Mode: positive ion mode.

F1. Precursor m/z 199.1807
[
58.065[20] [C3H8N+]
69.070[3] [C5H9+]
84.081[11] [C5H10N+ tetrahydropyridinium (piperidine type)]
111.117[2] [C8H15+ (loss of C3H8N2O)]
123.117[26] [C9H15+ (loss of C2H8N2O)]
125.003[2]
126.091[43] [C7H12NO+ (loss of C4H11N)]
140.071[2]
153.054[2]
154.086[2]
181.097[7]
182.081[2]
182.154[14] [C11H20NO+ (loss of NH3)]
199.180[100] [C11H23N2O+ (precursor)]
]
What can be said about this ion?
Likely N-(2,2,6,6-tetramethylpiperidin-4-yl)acetamide, CC(=O)NC1CC(C)(C)NC(C)(C)C1 (C11H22N2O, [M+H]+). Class: Piperidines. Confidence 0.73. RT 126 s.
Structure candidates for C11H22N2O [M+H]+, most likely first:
- 0.73 N-(2,2,6,6-tetramethylpiperidin-4-yl)acetamide, CC(=O)NC1CC(C)(C)NC(C)(C)C1
- 0.27 other

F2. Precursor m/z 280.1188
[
59.049[2] [C3H7O+]
95.049[1] [C6H7O+]
98.097[2] [C6H12N+]
116.107[3] [C6H14NO+]
120.081[3] [C8H10N+]
149.023[5] [C8H5O3+]
150.027[4]
156.139[3]
174.149[3]
194.081[3] [C10H12NO3+ (loss of C4H6O2)]
199.060[3] [C9H11O5+ (loss of C5H7N)]
206.081[2] [C11H12NO3+ (loss of C3H6O2)]
216.065[2] [C12H10NO3+ (loss of C2H8O2)]
216.101[1] [C13H14NO2+ (loss of CH2O2 + H2O)]
218.119[2]
218.175[5]
220.097[2] [C12H14NO3+ (loss of C2H4O2)]
227.055[2]
234.076[2] [C12H12NO4+ (loss of C2H6O)]
234.112[3] [C13H16NO3+ (loss of CH2O2)]
236.093[2] [C12H14NO4+ (loss of C2H4O)]
244.098[1] [C14H14NO3+ (loss of 2 H2O)]
245.066[3]
262.069[5]
262.105[7]
262.200[2]
263.103[2]
280.118[100] [C14H18NO5+ (precursor)]
]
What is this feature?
Ion formula probably C14H18NO5+. A better scan would help confirm this. Confidence 0.81. RT 130 s.

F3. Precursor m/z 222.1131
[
58.065[10] [C3H8N+]
59.073[1]
60.081[2] [C3H10N+]
85.065[1] [C5H9O+]
91.054[3] [C7H7+]
95.050[1] [C6H7O+]
98.097[14] [C6H12N+]
112.076[2] [C6H10NO+]
113.060[2] [C6H9O2+]
116.107[18]
119.049[9] [C8H7O+]
120.081[1] [C8H10N+]
121.089[2]
134.096[1] [C9H12N+ (loss of C3H4O3)]
135.044[3] [C8H7O2+ (loss of C4H9NO)]
137.973[3]
160.112[2] [C11H14N+ (loss of CH2O3)]
160.133[2]
163.039[9] [C9H7O3+ (loss of C3H9N)]
163.075[2] [C10H11O2+ (loss of C2H5NO)]
172.097[1] [C8H14NO3+ (loss of C4H2)]
176.070[2] [C10H10NO2+ (loss of C2H6O)]
176.107[2] [C11H14NO+ (loss of CH2O2)]
178.123[14] [C11H16NO+ (loss of CO2)]
204.065[6]
204.102[7] [C12H14NO2+ (loss of H2O)]
204.123[3]
222.113[100] [C12H16NO3+ (precursor)]
]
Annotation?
C12H16NO3+; most likely C12H15NO3 as [M+H]+. No structure assigned. Confidence 0.73. RT 130 s.

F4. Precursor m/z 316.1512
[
59.049[4] [C3H7O+]
59.061[19] [C2H7N2+]
98.096[7] [C6H12N+]
125.071[11] [C6H9N2O+]
137.071[12] [C7H9N2O+]
156.139[11] [C9H18NO+]
174.149[28] [C9H20NO2+]
181.061[22] [C8H9N2O3+]
184.060[14] [C8H10NO4+]
199.071[30] [C8H11N2O4+]
208.061[5] [C10H10NO4+]
218.175[15]
226.071[16] [C10H12NO5+ (loss of C3H10N2O)]
235.061[6]
236.186[100]
252.050[5]
252.086[6] [C12H14NO5+ (loss of CH8N2O)]
253.072[5]
257.114[8] [C11H17N2O5+ (loss of C2H5NO)]
258.110[6]
263.055[6]
280.049[5]
280.082[7]
281.066[14]
298.059[5]
298.094[13]
299.078[10]
316.147[24] [C13H22N3O6+ (precursor)]
]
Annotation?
Ion formula probably C13H22N3O6+. Confidence 0.75. RT 132 s.

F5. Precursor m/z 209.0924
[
84.960[2]
93.070[1] [C7H9+]
97.065[1] [C6H9O+]
107.049[2] [C7H7O+]
107.085[2] [C8H11+]
121.064[2] [C8H9O+ (loss of C2H4N2O2)]
135.044[3] [C8H7O2+ (loss of C2H6N2O)]
135.080[2] [C9H11O+ (loss of CH2N2O2)]
137.045[1]
137.059[2] [C8H9O2+ (loss of C2H4N2O)]
147.091[1] [C9H11N2+ (loss of CH2O3)]
149.059[4] [C9H9O2+ (loss of CH4N2O)]
149.071[1] [C8H9N2O+ (loss of C2H4O2)]
150.064[6]
153.066[3] [C7H9N2O2+ (loss of C3H4O)]
163.038[3] [C9H7O3+ (loss of CH6N2)]
163.050[2] [C8H7N2O2+ (loss of C2H6O)]
163.075[2]
163.086[5] [C9H11N2O+ (loss of CH2O2)]
164.070[4] [C9H10NO2+ (loss of CH3NO)]
165.102[2] [C9H13N2O+ (loss of CO2)]
167.082[1] [C8H11N2O2+ (loss of C2H2O)]
181.062[4]
181.097[4] [C9H13N2O2+ (loss of CO)]
191.045[2]
191.082[16] [C10H11N2O2+ (loss of H2O)]
192.065[3] [C10H10NO3+ (loss of NH3)]
209.092[100] [C10H13N2O3+ (precursor)]
]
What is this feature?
C10H13N2O3+; most likely C10H12N2O3 as [M+H]+. No structure assigned. Confidence 0.76. RT 132 s.

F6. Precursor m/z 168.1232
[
89.060[100] [C4H9O2+ (piece *CCOCCO)]
107.071[6] [C4H11O3+ (piece *OCCOCCO)]
133.086[11] [C6H13O3+ (loss of H2O + NH3)]
150.055[5]
151.097[54] [C6H15O4+ (loss of NH3)]
]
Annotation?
Likely Triethylene glycol, OCCOCCOCCO (C6H14O4, [M+NH4]+). Class: Organooxygen compounds. Confidence 0.81. RT 133 s.
Structure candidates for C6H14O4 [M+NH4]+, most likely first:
- 0.81 Triethylene glycol, OCCOCCOCCO
- 0.19 other

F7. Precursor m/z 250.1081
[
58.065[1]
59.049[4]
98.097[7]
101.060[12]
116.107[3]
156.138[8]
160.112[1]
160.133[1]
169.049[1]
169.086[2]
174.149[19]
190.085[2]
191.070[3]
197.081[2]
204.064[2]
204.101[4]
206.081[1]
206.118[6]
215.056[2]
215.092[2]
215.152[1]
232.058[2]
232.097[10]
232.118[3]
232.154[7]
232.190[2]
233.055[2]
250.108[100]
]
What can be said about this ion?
Ion formula probably C13H16NO4+. A better scan would help confirm this. RT 136 s.

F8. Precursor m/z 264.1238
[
98.097[6] [C6H12N+]
101.060[8] [C5H9O2+]
130.086[7] [C6H12NO2+]
131.090[6]
141.055[4] [C7H9O3+]
144.066[55] [C6H10NO3+]
156.139[7]
169.086[4] [C9H13O3+ (loss of C5H5NO)]
174.149[17]
175.152[11]
183.065[3] [C9H11O4+ (loss of C5H7N)]
190.071[9]
201.076[3]
211.060[2]
211.096[3] [C11H15O4+ (loss of C3H3N)]
229.071[4]
229.108[2]
246.073[3]
246.113[4] [C14H16NO3+ (loss of H2O)]
246.135[2]
246.170[5]
264.124[100] [C14H18NO4+ (precursor)]
]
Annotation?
C14H18NO4+; most likely C14H17NO4 as [M+H]+. No structure assigned. Confidence 0.79. RT 139 s.

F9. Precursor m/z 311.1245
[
149.060[4] [C9H9O2+]
161.060[4] [C10H9O2+]
173.060[4] [C11H9O2+]
174.149[8]
175.075[4] [C11H11O2+]
177.055[5] [C10H9O3+]
191.069[6]
203.068[6]
205.050[5] [C11H9O4+]
219.064[10] [C12H11O4+ (loss of C2H8N2O2)]
229.050[4] [C13H9O4+ (loss of CH10N2O2)]
231.113[4] [C13H15N2O2+ (loss of CH4O4)]
233.046[4] [C12H9O5+ (loss of C2H10N2O)]
247.060[10] [C13H11O5+ (loss of CH8N2O)]
247.110[6]
249.088[4] [C12H13N2O4+ (loss of C2H6O2)]
249.123[4] [C13H17N2O3+ (loss of CH2O3)]
265.069[10]
265.118[6] [C13H17N2O4+ (loss of CH2O2)]
266.103[4] [C13H16NO5+ (loss of CH3NO)]
275.059[5]
275.106[11]
275.135[9]
293.073[15]
293.114[46] [C14H17N2O5+ (loss of H2O)]
293.150[6]
294.099[5] [C14H16NO6+ (loss of NH3)]
311.125[100] [C14H19N2O6+ (precursor)]
]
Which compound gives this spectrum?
Ion formula probably C14H19N2O6+. Confidence 0.78. RT 143 s.

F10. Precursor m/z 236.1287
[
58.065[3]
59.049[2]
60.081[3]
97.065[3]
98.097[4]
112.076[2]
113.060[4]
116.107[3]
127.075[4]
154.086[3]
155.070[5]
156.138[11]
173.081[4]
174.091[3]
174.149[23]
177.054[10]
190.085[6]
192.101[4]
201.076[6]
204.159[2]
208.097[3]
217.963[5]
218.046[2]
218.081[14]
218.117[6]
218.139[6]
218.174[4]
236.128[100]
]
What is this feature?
The ion is C13H18NO3+. A better scan would help confirm this. RT 144 s.

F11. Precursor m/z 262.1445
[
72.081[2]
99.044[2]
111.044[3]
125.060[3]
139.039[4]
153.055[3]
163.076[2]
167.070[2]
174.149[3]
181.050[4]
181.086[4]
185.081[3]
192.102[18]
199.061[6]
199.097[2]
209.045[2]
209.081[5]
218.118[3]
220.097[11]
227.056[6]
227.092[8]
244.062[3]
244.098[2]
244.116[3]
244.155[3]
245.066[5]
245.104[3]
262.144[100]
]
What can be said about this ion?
Precursor loses C3H6 to 220.097. Low-mass fragments fit 153.055 C8H9O3+, 99.044 C5H7O2+, 72.081 C4H10N+. Formula: undetermined. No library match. RT 144 s.

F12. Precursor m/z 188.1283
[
56.050[2] [C3H6N+]
59.049[3] [C3H7O+]
70.065[4] [C4H8N+]
81.070[4] [C6H9+]
84.044[3] [C4H6NO+]
84.081[4] [C5H10N+]
86.060[3] [C4H8NO+]
96.081[6] [C6H10N+ (loss of C3H8O3)]
98.097[30] [C6H12N+ (loss of C3H6O3)]
100.076[2] [C5H10NO+ (loss of C4H8O2)]
110.060[5] [C6H8NO+ (loss of C3H10O2)]
111.044[4] [C6H7O2+ (loss of C3H11NO)]
112.076[4] [C6H10NO+ (loss of C3H8O2)]
114.092[3] [C6H12NO+ (loss of C3H6O2)]
116.107[7] [C6H14NO+ (loss of C3H4O2)]
124.076[12] [C7H10NO+ (loss of C2H8O2)]
125.060[3] [C7H9O2+ (loss of C2H9NO)]
126.091[3] [C7H12NO+ (loss of C2H6O2)]
127.099[6]
128.071[7] [C6H10NO2+ (loss of C3H8O)]
142.086[10] [C7H12NO2+ (loss of C2H6O)]
144.102[9] [C7H14NO2+ (loss of C2H4O)]
146.081[2] [C6H12NO3+ (loss of C3H6)]
152.071[5]
170.081[49]
170.117[11] [C9H16NO2+ (loss of H2O)]
171.125[9]
188.128[100] [C9H18NO3+ (precursor)]
]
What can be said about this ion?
Ion formula probably C9H18NO3+. Confidence 0.80. RT 146 s.

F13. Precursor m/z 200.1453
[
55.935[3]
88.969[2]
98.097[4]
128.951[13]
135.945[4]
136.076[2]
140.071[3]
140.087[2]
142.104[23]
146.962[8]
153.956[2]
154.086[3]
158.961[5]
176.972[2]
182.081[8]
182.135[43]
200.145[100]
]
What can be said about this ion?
Precursor loses H2O to 182.135. Low-mass fragments fit 98.097 C6H12N+. Formula: undetermined. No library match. RT 147 s.

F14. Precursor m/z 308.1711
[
101.024[52] [C4H5O3+]
141.055[7] [C7H9O3+]
150.113[13] [C6H16NO3+]
159.065[100] [C7H11O4+]
308.173[35] [C13H26NO7+ (precursor)]
]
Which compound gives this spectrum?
Ion formula probably C13H26NO7+. Confidence 0.85. RT 149 s.

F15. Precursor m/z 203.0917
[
83.049[8] [C5H7O+]
85.029[14] [C4H5O2+]
93.070[7] [C7H9+]
97.065[5] [C6H9O+]
103.039[100] [C4H7O3+]
121.065[77] [C8H9O+ (loss of CH6O4)]
123.081[29] [C8H11O+ (loss of CH4O4)]
125.060[8] [C7H9O2+ (loss of C2H6O3)]
139.075[9] [C8H11O2+ (loss of CH2O2 + H2O)]
167.070[21] [C9H11O3+ (loss of 2 H2O)]
]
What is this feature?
The ion is C9H15O5+. A better scan would help confirm this. Confidence 0.96. RT 150 s.

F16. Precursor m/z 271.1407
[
99.044[4] [C5H7O2+]
109.065[4] [C7H9O+]
115.087[8] [C5H11N2O+]
135.081[5] [C9H11O+]
137.060[7] [C8H9O2+]
151.075[4] [C9H11O2+]
153.055[4] [C8H9O3+]
161.060[5]
163.075[6]
165.055[8] [C9H9O3+]
179.070[9]
182.081[3] [C9H12NO3+ (loss of C2H7N3O)]
189.055[5] [C9H7N3O2+•]
189.091[4] [C10H11N3O+•]
193.048[4] [C8H7N3O3+•]
207.065[17] [C9H9N3O3+•]
208.097[4]
211.058[4] [C8H9N3O4+•]
222.112[6] [C10H14N4O2+•]
225.074[10] [C9H11N3O4+•]
235.059[10]
235.098[4]
239.115[6] [C10H15N4O3+ (loss of CH4O)]
240.122[10] [C10H16N4O3+•]
253.069[13]
253.127[8]
254.102[6]
271.141[100] [C11H19N4O4+ (precursor)]
]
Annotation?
C11H19N4O4+; most likely C11H18N4O4 as [M+H]+. No structure assigned. A better scan would help confirm this. Confidence 0.79. RT 151 s.

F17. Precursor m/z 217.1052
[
55.054[8] [C4H7+]
83.049[12] [C5H7O+]
83.086[4] [C6H11+]
89.060[15]
93.070[6] [C7H9+]
97.065[94] [C6H9O+]
101.060[31]
107.086[4]
111.044[56]
111.081[51] [C7H11O+]
125.060[4]
125.096[7]
127.075[5]
129.055[16] [C7H8NNa+•]
139.075[17]
153.091[4]
155.070[72]
171.065[4]
173.081[77] [C7H10N4Na+ (loss of C2H4O)]
199.097[8] [C9H12N4Na+ (loss of H2O)]
217.107[100] [C9H14N4NaO+ (precursor)]
]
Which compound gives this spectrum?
Ion formula probably C9H14N4NaO+. This spectrum alone may not be enough to confirm it. Confidence 0.57. RT 152 s.
Structure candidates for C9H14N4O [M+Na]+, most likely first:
- 0.42 Azimexon, CC(C)(N1CC1C#N)N1CC1C(N)=O
- 0.58 other

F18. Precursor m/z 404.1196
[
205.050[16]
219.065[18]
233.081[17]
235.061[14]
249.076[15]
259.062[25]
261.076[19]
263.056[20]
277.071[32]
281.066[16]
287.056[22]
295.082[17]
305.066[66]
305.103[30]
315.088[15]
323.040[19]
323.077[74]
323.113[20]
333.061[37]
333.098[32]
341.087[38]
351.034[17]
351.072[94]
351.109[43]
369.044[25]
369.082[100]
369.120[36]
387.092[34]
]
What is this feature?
Likely metal adduct ion. Confidence 0.65. RT 152 s.

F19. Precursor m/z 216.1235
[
86.060[8] [C4H8NO+]
95.086[8] [C7H11+]
97.065[43] [C6H9O+]
98.097[13] [C6H12N+]
101.060[12] [C5H9O2+]
109.065[8] [C7H9O+]
110.060[12] [C6H8NO+]
111.081[17] [C7H11O+]
116.107[8] [C6H14NO+]
124.076[14] [C7H10NO+ (loss of C3H8O3)]
125.060[10] [C7H9O2+ (loss of C3H9NO2)]
128.071[16] [C6H10NO2+ (loss of C4H8O2)]
139.075[20] [C8H11O2+ (loss of C2H7NO2)]
142.086[12] [C7H12NO2+ (loss of C3H6O2)]
152.070[21] [C8H10NO2+ (loss of C2H8O2)]
153.055[9] [C8H9O3+ (loss of C2H9NO)]
154.086[8] [C8H12NO2+ (loss of C2H6O2)]
156.065[24] [C7H10NO3+ (loss of C3H8O)]
156.102[12] [C8H14NO2+ (loss of C2H4O2)]
157.086[10] [C8H13O3+ (loss of C2H5NO)]
170.081[54] [C8H12NO3+ (loss of C2H6O)]
170.117[12] [C9H16NO2+ (loss of CH2O2)]
174.076[8] [C7H12NO4+ (loss of C3H6)]
180.064[8]
180.101[8] [C10H14NO2+ (loss of 2 H2O)]
198.076[67]
198.112[33] [C10H16NO3+ (loss of H2O)]
216.124[100] [C10H18NO4+ (precursor)]
]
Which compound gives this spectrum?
C10H18NO4+; most likely C10H17NO4 as [M+H]+. No structure assigned. Confidence 0.82. RT 154 s.

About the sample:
Source given for the study: Cyanobacteria
MS platform: Q Exactive
Study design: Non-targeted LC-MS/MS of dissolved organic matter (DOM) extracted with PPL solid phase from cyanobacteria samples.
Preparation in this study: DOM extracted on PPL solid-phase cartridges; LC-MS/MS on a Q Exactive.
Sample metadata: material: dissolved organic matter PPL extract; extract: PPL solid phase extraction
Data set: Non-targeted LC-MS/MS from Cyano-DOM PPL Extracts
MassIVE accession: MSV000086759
